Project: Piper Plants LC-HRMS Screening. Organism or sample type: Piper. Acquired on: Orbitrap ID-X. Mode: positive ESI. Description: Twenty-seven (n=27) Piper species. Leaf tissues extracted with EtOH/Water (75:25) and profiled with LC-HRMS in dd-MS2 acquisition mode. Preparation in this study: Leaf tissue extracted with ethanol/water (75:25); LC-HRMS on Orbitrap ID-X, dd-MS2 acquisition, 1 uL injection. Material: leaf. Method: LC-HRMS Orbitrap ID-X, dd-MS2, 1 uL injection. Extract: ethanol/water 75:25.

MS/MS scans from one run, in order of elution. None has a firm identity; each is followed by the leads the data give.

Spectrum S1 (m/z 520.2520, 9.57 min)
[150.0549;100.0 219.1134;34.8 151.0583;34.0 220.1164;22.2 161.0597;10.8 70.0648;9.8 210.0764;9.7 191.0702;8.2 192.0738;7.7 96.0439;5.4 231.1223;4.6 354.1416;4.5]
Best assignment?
Small ions: 96.0439 C5H6NO+, 70.0648 C4H8N+.

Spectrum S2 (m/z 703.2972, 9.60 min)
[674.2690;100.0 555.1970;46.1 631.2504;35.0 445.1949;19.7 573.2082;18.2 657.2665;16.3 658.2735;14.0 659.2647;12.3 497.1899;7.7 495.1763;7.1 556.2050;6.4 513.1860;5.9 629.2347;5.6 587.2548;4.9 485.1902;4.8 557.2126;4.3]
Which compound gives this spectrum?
Precursor loses CH3NO to 658.2735. Formula candidates: C37H43N4O10+ 0.24.

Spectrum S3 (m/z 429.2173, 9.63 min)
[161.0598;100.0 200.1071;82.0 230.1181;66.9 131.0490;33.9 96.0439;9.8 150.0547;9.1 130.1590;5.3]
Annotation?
Small ions: 130.1590 C8H20N+, 96.0439 C5H6NO+.
